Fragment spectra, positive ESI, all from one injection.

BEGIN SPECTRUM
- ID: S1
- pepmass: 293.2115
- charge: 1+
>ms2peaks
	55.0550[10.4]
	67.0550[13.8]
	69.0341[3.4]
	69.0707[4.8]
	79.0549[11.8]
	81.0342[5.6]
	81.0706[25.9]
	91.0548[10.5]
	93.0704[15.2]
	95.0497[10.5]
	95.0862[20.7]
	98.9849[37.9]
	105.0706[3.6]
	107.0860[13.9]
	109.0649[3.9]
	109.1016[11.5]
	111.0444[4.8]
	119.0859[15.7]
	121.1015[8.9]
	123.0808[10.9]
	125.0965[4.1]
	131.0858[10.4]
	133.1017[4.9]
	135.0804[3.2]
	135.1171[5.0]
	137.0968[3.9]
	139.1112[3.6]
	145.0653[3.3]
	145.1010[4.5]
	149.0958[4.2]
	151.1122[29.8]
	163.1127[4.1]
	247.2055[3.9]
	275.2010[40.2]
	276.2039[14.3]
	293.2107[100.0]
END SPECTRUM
Precursor loses H2O to 275.2010. Low-mass fragments fit 163.1127 C11H15O+, 151.1122 C10H15O+, 137.0968 C9H13O+, 135.1171 C10H15+, 133.1017 C10H13+, 131.0858 C10H11+, 125.0965 C8H13O+, 123.0808 C8H11O+, 121.1015 C9H13+, 119.0859 C9H11+, 111.0444 C6H7O2+, 109.1016 C8H13+, 109.0649 C7H9O+, 107.0860 C8H11+, 105.0706 C8H9+, 95.0862 C7H11+, 95.0497 C6H7O+, 93.0704 C7H9+, 91.0548 C7H7+, 81.0706 C6H9+, 81.0342 C5H5O+, 79.0549 C6H7+, 69.0341 C4H5O+, 67.0550 C5H7+. No formula scored well. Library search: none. Eluted at 1316 s.

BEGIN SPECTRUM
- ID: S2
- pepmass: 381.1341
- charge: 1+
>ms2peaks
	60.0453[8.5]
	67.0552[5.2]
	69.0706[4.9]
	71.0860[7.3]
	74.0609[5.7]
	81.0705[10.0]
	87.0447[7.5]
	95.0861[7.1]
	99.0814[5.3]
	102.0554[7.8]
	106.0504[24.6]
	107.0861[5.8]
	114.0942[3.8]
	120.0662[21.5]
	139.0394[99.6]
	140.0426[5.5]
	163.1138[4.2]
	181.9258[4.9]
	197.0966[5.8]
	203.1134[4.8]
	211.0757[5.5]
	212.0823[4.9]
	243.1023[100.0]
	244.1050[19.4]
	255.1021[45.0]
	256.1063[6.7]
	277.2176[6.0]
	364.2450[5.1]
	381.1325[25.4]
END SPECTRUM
Low-mass fragments fit 139.0394 C7H7O3+, 120.0662 C4H10NO3+, 107.0861 C8H11+, 106.0504 C3H8NO3+, 102.0554 C4H8NO2+, 99.0814 C6H11O+, 95.0861 C7H11+, 87.0447 C4H7O2+, 81.0705 C6H9+, 74.0609 C3H8NO+, 71.0860 C5H11+. No formula scored well. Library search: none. Eluted at 1314 s.

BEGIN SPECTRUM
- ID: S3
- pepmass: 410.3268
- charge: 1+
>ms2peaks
	60.0452[39.5] C2H6NO+
	80.9484[25.2]
	81.0707[6.1] C6H9+
	83.0862[4.8] C6H11+
	89.0604[5.2]
	107.0498[56.3] C7H7O+
	141.9038[4.5]
	147.8671[4.9]
	195.1236[7.9]
	196.1828[5.3]
	216.9230[8.9]
	304.2851[40.7]
	343.1330[7.7]
	379.2205[5.3]
	410.3271[100.0] C24H44NO4+ (precursor)
END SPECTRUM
Ion formula probably C24H44NO4+. Eluted at 1316 s.

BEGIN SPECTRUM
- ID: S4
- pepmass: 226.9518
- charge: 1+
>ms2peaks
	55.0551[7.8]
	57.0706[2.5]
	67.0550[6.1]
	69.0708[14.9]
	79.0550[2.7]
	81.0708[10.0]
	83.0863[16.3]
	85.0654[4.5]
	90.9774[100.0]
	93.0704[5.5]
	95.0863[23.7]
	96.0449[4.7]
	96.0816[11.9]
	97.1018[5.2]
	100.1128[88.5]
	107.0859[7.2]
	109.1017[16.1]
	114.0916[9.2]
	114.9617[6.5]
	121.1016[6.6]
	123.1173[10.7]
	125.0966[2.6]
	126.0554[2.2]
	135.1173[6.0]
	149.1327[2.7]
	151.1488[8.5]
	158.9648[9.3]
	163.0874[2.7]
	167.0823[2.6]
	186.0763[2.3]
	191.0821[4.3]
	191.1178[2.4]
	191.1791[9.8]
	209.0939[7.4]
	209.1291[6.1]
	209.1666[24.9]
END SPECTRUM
Reads as salt cluster ion (C3H3O6Na4+). Eluted at 1314 s.

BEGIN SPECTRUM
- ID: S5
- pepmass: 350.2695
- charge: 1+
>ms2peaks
	67.0550[8.3] C5H7+
	79.0549[9.5] C6H7+
	81.0707[15.2] C6H9+
	83.0861[2.0]
	89.0604[3.0]
	90.0557[100.0] C3H8NO2+
	91.0547[3.3]
	93.0706[19.5] C7H9+
	95.0863[14.6] C7H11+
	105.0703[2.1]
	107.0860[10.0] C8H11+
	109.1016[6.7] C8H13+
	119.0859[3.3]
	121.1015[10.2] C9H13+
	131.0861[2.9]
	133.1014[3.3]
	135.1175[6.5] C10H15+
	145.1013[3.4]
	149.1337[2.3]
	151.0966[2.3]
	161.1332[2.1]
	163.1484[2.3]
	177.1645[2.2]
	243.2116[7.4] C18H27+
	261.2225[18.4] C18H29O+ (C3H7NO2 lost)
	310.2358[6.6]
	310.2702[3.5]
	333.2031[2.9]
	350.2713[29.4] C21H36NO3+ (precursor)
END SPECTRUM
A weak lead: FA 18:3 amide of alanine, C21H35NO3, [M+H]+. Eluted at 1314 s.

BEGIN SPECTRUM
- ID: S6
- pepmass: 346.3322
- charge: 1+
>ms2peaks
	57.0708[3.0] C4H9+
	67.0551[2.5] C5H7+
	69.0707[2.9] C5H9+
	70.0658[14.4] C4H8N+
	80.9485[4.2]
	81.0705[3.3] C6H9+
	83.0497[3.2] C5H7O+
	88.0765[18.8] C4H10NO+
	89.0602[2.3]
	90.9773[3.7]
	91.0548[3.0] C7H7+
	95.0861[5.0] C7H11+
	102.0919[12.6] C5H12NO+
	107.0500[17.8]
	107.0862[4.5] C8H11+
	108.0532[2.1]
	133.1016[2.4] C10H13+
	135.0810[2.9]
	140.9232[2.1]
	153.0940[2.4]
	190.8699[2.3]
	212.9802[2.8]
	284.2953[38.3] C18H38NO+ (C2H6O2 lost)
	285.2990[10.2]
	329.2473[14.4]
	346.3334[100.0] C20H44NO3+ (precursor)
END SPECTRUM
Ion formula probably C20H44NO3+. Eluted at 1312 s.
Possible structures for C20H43NO3 [M+H]+ (probability): 15% 2-[2-(2-hydroxyethoxy)ethyl-tetradecylamino]ethanol, CCCCCCCCCCCCCCN(CCO)CCOCCO; 85% not listed

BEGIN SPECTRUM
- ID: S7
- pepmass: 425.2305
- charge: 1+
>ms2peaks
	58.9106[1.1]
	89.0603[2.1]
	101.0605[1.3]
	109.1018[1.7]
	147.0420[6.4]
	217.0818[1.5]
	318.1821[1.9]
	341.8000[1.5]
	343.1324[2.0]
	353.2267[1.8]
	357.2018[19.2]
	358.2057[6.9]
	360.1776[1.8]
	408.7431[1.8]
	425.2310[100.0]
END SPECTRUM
The ion is C24H34NaO5+. Another ion of the same compound would help confirm this. Eluted at 1311 s.

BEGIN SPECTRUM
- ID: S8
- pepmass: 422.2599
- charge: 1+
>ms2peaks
	230.0969[0.9] C17H12N+
	244.0997[0.7]
	257.1081[2.7] C18H13N2+
	258.1133[0.8]
	272.1310[0.6]
	273.1393[4.6] C19H17N2+
	274.1431[1.3]
	286.1476[0.7]
	301.1707[3.6] C21H21N2+
	302.1744[0.8]
	349.1670[0.6]
	364.1930[0.8]
	378.1973[14.3] C26H24N3+ (C3H8 lost)
	379.2007[4.8]
	392.2137[1.6] C27H26N3+ (C2H6 lost)
	393.2177[1.3]
	422.2605[100.0] C29H32N3+ (precursor)
END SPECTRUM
Ion C29H32N3+, likely [M+H]+ of C29H31N3; structure open. Eluted at 1312 s.
Possible structures (probability): 45% CCN=C1C=CC(=C(c2ccc(NCC)cc2)c2ccc(NCC)cc2)c2ccccc21 as [M+H]+; 21% victoria blue R, CCNc1ccc(C(=C2C=CC(=[N+](C)C)C=C2)c2ccc(N(C)C)cc2)c2ccccc12 as [M+H]+; 34% not listed

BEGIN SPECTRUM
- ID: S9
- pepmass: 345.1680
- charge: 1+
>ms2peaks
	69.0343[2.2] C4H5O+
	69.0706[2.3] C5H9+
	71.0864[2.4] C5H11+
	89.0604[2.4]
	90.9773[34.8]
	91.0550[15.5] C7H7+
	95.0862[3.1] C7H11+
	107.0499[46.6] C7H7O+
	109.1020[2.6] C8H13+
	121.1015[2.2] C9H13+
	133.1019[2.4] C10H13+
	167.9061[2.1]
	211.2070[8.5]
	236.9080[4.0]
	240.2348[2.4]
	268.2210[2.3]
	328.2034[2.8]
	345.1685[100.0] C18H26NaO5+ (precursor)
END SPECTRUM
Ion C18H26NaO5+, likely [M+Na]+ of C18H26O5; structure open. Eluted at 1316 s.
Possible structures for C18H26O5 [M+Na]+ (probability): 23% Cytosporone b, CCCCCCCC(=O)c1c(O)cc(O)cc1CC(=O)OCC; 77% not listed

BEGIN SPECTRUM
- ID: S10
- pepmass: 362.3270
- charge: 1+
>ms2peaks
	57.0708[4.5] C4H9+
	58.0660[7.7] C3H8N+
	69.0706[5.6] C5H9+
	72.9586[3.0]
	74.0606[3.3] C3H8NO+
	80.9484[5.2]
	88.0764[19.4] C4H10NO+
	89.0604[5.0]
	90.9774[46.0]
	95.0862[5.5] C7H11+
	123.0809[5.8] C8H11O+
	129.8274[3.3]
	132.1033[3.9] C6H14NO2+
	151.0969[4.5] C6H15O4+
	158.9644[13.6]
	195.1387[13.3] C12H19O2+
	201.8772[3.7]
	226.9518[13.8]
	242.1326[3.4]
	270.2808[31.5] C17H36NO+ (C3H8O3 lost)
	362.3279[100.0] C20H44NO4+ (precursor)
END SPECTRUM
Ion formula probably C20H44NO4+. Eluted at 1312 s.

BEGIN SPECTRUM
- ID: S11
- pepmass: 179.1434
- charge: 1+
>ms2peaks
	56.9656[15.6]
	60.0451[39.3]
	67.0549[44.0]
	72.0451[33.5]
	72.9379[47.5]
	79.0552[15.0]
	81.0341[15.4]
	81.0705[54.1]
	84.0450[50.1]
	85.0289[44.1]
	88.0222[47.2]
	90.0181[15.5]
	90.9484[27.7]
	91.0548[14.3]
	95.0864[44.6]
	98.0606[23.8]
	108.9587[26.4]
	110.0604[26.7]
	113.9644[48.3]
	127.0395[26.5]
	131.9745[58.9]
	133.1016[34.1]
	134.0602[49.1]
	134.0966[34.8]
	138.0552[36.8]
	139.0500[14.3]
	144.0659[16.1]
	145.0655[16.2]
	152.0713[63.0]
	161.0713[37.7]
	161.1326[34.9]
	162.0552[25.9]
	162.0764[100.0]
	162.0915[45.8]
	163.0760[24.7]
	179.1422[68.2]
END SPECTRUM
The ion is C12H19O+. Some main peaks are unassigned, so the spectrum may be mixed. Eluted at 1311 s.

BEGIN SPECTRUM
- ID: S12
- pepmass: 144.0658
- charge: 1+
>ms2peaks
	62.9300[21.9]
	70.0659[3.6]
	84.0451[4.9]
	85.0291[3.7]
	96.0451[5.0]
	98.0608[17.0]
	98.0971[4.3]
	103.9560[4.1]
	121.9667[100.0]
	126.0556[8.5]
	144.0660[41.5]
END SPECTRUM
The ion is C6H10NO3+. This scan alone may not settle the call. Some main peaks are unassigned, so the spectrum may be mixed. Eluted at 1313 s.

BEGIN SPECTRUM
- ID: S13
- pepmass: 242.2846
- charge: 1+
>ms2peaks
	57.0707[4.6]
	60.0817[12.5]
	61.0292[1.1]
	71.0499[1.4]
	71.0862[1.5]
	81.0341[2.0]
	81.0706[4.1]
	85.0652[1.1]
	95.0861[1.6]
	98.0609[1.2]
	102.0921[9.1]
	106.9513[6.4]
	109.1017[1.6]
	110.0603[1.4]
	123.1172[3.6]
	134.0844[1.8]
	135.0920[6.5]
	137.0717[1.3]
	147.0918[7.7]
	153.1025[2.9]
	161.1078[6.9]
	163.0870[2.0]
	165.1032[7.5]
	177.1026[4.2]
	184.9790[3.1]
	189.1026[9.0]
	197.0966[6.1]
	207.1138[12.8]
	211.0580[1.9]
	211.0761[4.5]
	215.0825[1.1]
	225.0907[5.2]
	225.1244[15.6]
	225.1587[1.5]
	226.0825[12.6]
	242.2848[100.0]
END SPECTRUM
Ion formula probably C16H36N+. Eluted at 1314 s.

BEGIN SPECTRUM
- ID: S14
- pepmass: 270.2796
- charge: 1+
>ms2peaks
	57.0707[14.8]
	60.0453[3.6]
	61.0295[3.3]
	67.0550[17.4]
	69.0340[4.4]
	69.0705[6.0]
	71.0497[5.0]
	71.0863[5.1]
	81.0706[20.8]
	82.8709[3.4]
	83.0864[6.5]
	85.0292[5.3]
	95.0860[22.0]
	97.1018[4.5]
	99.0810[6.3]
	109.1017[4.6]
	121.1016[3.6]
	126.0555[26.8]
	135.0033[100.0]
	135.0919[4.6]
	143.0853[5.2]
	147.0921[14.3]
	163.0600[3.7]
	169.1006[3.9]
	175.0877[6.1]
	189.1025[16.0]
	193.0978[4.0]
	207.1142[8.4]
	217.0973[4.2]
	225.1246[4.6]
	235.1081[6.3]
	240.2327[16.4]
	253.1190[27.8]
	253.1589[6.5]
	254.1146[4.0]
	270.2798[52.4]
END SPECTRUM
Ion C17H36NO+, likely [M+H]+ of C17H35NO; structure open. Eluted at 1316 s.

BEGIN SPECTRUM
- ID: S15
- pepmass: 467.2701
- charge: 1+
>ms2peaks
	89.0605[1.2]
	133.0862[0.5]
	239.1487[0.6]
	247.0752[0.5]
	274.0868[2.2] C18H12NO2+
	283.1758[0.6]
	289.1104[1.3]
	290.1187[0.5]
	290.1546[1.4] C20H20NO+
	303.1263[3.1] C20H17NO2+•
	304.1305[0.7]
	318.1496[7.4] C21H20NO2+
	319.1530[1.6]
	380.1647[0.6]
	405.1969[0.6]
	423.2079[16.3] C28H27N2O2+ (C3H8 lost)
	424.2108[5.0]
	437.2238[1.8] C29H29N2O2+ (C2H6 lost)
	438.2280[0.8]
	467.2706[100.0] C31H35N2O2+ (precursor)
END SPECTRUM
Ion C31H35N2O2+, likely [M+H]+ of C31H34N2O2; structure open. Eluted at 1317 s.

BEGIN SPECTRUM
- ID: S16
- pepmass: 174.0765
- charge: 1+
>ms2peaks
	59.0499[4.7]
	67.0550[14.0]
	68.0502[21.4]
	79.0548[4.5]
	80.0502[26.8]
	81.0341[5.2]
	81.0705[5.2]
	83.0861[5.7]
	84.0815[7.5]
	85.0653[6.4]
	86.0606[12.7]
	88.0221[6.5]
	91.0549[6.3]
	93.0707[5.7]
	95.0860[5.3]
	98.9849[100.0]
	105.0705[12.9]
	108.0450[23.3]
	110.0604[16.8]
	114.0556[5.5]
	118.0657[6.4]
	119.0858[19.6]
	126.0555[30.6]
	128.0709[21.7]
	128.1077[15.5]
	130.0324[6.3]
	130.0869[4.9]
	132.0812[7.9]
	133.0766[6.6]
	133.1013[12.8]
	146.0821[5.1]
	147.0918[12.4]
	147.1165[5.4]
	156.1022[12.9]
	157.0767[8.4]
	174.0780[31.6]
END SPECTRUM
Ion formula probably C7H12NO4+. Eluted at 1312 s.

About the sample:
Organism: Cyrtopodium glutiniferum
MS platform: Q Exactive Plus
Preparation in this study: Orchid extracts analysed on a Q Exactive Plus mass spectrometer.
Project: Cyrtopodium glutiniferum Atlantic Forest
